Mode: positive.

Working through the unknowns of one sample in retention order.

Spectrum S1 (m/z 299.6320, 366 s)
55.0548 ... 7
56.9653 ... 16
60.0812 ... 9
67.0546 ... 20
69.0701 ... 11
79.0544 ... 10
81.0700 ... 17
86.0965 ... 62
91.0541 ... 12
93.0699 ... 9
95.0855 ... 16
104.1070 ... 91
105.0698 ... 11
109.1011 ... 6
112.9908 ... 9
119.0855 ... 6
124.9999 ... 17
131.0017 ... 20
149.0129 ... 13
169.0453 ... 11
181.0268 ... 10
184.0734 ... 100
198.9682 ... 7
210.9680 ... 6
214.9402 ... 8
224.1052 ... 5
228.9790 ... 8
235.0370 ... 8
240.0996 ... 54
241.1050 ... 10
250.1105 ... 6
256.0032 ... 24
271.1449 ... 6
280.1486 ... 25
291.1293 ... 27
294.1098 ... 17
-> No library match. Formula: undetermined. Fragments with one fitting formula: 95.0855 C7H11+, 93.0699 C7H9+, 91.0541 C7H7+, 86.0965 C5H12N+, 81.0700 C6H9+, 79.0544 C6H7+, 69.0701 C5H9+, 67.0546 C5H7+, 60.0812 C3H10N+, 55.0548 C4H7+.

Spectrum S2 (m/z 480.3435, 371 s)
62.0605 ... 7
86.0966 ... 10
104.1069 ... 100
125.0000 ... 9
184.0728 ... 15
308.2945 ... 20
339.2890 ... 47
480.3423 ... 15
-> Ion C24H51NO6P+, likely [M+H]+ of C24H50NO6P; structure open. Class: Glycerophospholipids.
Assigned peaks: 480.3423: C24H51NO6P+ precursor; 339.2890: C21H39O3+; 308.2945: C20H38NO+; 184.0728: C5H15NO4P+; 125.0000: C2H6O4P+; 104.1069: C5H14NO+; 86.0966: C5H12N+; 62.0605: C2H8NO+

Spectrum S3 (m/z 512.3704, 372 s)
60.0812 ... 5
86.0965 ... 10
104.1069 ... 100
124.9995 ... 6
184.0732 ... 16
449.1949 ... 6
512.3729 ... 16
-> Ion C25H55NO7P+, likely [M+H]+ of C25H54NO7P; structure open. Class: Glycerophospholipids.
Candidates for C25H54NO7P [M+H]+, with the chance of each: 1-O-(2-methoxyhexadecyl)-glycerol-3-phosphocholine, CCCCCCCCCCCCCCC(COCC(O)COP(=O)([O-])OCC[N+](C)(C)C)OC: 30%; not listed: 70%
Assigned peaks: 512.3729: C25H55NO7P+ precursor; 184.0732: C5H15NO4P+; 124.9995: C2H6O4P+; 104.1069: C5H14NO+; 86.0965: C5H12N+; 60.0812: C3H10N+

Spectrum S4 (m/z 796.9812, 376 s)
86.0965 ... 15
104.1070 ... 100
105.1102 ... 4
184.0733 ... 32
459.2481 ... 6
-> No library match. Formula: undetermined. Fragments with one fitting formula: 104.1070 C5H14NO+, 86.0965 C5H12N+.

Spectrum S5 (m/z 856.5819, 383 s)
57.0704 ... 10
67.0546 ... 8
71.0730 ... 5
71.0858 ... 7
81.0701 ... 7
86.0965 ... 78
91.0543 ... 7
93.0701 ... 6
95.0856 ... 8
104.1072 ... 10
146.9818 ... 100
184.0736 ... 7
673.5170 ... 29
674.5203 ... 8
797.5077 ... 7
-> Probably PC 40:6, C48H84NO8P, as [M+Na]+.
Assigned peaks: 797.5077: C45H75NaO8P+ (C3H9N lost); 146.9818: C2H5NaO4P+; 104.1072: C5H14NO+; 95.0856: C7H11+; 93.0701: C7H9+; 91.0543: C7H7+; 86.0965: C5H12N+; 81.0701: C6H9+; 71.0858: C5H11+; 67.0546: C5H7+; 57.0704: C4H9+

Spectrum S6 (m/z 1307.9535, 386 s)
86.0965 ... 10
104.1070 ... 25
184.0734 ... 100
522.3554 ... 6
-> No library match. Formula: undetermined. Fragments with one fitting formula: 104.1070 C5H14NO+, 86.0965 C5H12N+.

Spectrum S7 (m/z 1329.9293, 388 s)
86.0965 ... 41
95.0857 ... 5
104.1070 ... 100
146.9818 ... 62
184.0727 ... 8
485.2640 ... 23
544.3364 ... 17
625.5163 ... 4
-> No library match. Formula: undetermined. Fragments with one fitting formula: 104.1070 C5H14NO+, 86.0965 C5H12N+.

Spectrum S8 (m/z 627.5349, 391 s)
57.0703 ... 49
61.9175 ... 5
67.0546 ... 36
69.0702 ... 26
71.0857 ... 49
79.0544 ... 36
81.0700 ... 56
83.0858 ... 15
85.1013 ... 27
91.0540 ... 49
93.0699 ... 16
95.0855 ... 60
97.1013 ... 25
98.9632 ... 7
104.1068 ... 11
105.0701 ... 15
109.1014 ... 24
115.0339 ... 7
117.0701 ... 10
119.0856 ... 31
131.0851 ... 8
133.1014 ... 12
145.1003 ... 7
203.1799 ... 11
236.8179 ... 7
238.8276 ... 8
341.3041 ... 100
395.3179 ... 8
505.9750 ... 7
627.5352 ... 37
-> Best ion formula, uncertain: C41H71O4+.
Assigned peaks: 627.5352: C41H71O4+ precursor; 341.3041: C21H41O3+; 203.1799: C15H23+; 145.1003: C11H13+; 133.1014: C10H13+; 131.0851: C10H11+; 119.0856: C9H11+; 117.0701: C9H9+; 109.1014: C8H13+; 105.0701: C8H9+; 97.1013: C7H13+; 95.0855: C7H11+; 93.0699: C7H9+; 91.0540: C7H7+; 85.1013: C6H13+; 83.0858: C6H11+; 81.0700: C6H9+; 79.0544: C6H7+; 71.0857: C5H11+; 69.0702: C5H9+; 67.0546: C5H7+; 57.0703: C4H9+

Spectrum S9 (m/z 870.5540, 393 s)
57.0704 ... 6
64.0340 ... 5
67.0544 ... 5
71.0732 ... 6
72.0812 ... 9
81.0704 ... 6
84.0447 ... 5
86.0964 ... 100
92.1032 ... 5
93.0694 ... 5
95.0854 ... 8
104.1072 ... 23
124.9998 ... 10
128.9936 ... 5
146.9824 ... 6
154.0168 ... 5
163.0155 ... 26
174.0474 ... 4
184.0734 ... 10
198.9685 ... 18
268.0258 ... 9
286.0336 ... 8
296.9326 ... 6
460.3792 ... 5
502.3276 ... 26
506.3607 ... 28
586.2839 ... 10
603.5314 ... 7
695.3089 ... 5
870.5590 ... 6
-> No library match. Formula: undetermined. Fragments with one fitting formula: 104.1072 C5H14NO+, 95.0854 C7H11+, 86.0964 C5H12N+, 84.0447 C4H6NO+, 81.0704 C6H9+, 72.0812 C4H10N+, 57.0704 C4H9+.

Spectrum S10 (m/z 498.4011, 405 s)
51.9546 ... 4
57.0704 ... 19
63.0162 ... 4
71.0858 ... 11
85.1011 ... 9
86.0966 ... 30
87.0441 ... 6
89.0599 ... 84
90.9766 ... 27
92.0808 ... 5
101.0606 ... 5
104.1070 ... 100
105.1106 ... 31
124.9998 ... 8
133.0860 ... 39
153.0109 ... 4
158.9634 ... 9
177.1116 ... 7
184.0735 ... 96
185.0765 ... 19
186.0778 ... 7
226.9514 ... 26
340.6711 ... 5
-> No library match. Formula: undetermined. Fragments with one fitting formula: 133.0860 C6H13O3+, 104.1070 C5H14NO+, 89.0599 C4H9O2+, 87.0441 C4H7O2+, 86.0966 C5H12N+, 85.1011 C6H13+, 71.0858 C5H11+, 57.0704 C4H9+.

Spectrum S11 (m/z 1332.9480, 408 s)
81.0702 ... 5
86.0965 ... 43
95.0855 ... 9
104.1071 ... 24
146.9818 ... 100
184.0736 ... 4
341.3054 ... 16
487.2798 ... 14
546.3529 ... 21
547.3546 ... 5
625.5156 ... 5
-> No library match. Formula: undetermined. Fragments with one fitting formula: 104.1071 C5H14NO+, 95.0855 C7H11+, 86.0965 C5H12N+, 81.0702 C6H9+.

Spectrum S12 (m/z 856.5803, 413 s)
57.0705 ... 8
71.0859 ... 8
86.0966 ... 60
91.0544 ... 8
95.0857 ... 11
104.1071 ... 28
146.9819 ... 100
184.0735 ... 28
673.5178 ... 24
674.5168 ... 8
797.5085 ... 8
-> Probably PC 40:6, C48H84NO8P, as [M+Na]+.
Assigned peaks: 797.5085: C45H75NaO8P+ (C3H9N lost); 146.9819: C2H5NaO4P+; 104.1071: C5H14NO+; 95.0857: C7H11+; 91.0544: C7H7+; 86.0966: C5H12N+; 71.0859: C5H11+; 57.0705: C4H9+

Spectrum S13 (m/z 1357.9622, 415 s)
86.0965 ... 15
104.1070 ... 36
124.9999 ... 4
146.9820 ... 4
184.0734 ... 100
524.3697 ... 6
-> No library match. Formula: undetermined. Fragments with one fitting formula: 104.1070 C5H14NO+, 86.0965 C5H12N+.

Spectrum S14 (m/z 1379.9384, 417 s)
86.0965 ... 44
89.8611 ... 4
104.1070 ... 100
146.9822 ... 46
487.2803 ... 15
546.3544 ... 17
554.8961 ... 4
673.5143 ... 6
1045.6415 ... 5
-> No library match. Formula: undetermined. Fragments with one fitting formula: 104.1070 C5H14NO+, 86.0965 C5H12N+.

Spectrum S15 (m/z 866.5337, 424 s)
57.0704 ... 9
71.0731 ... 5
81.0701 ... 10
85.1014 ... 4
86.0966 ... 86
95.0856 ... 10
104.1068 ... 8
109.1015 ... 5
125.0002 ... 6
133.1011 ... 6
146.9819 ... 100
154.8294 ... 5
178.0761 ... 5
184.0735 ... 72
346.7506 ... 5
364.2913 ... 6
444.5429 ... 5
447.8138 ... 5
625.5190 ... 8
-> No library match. Formula: undetermined. Fragments with one fitting formula: 133.1011 C10H13+, 104.1068 C5H14NO+, 95.0856 C7H11+, 86.0966 C5H12N+, 81.0701 C6H9+, 57.0704 C4H9+.

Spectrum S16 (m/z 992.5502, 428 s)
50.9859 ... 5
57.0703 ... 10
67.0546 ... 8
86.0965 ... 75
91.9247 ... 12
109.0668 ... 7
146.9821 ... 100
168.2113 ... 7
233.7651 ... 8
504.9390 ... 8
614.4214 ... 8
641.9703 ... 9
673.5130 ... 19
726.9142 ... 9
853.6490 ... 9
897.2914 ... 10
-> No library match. Formula: undetermined. Fragments with one fitting formula: 86.0965 C5H12N+, 67.0546 C5H7+, 57.0703 C4H9+.
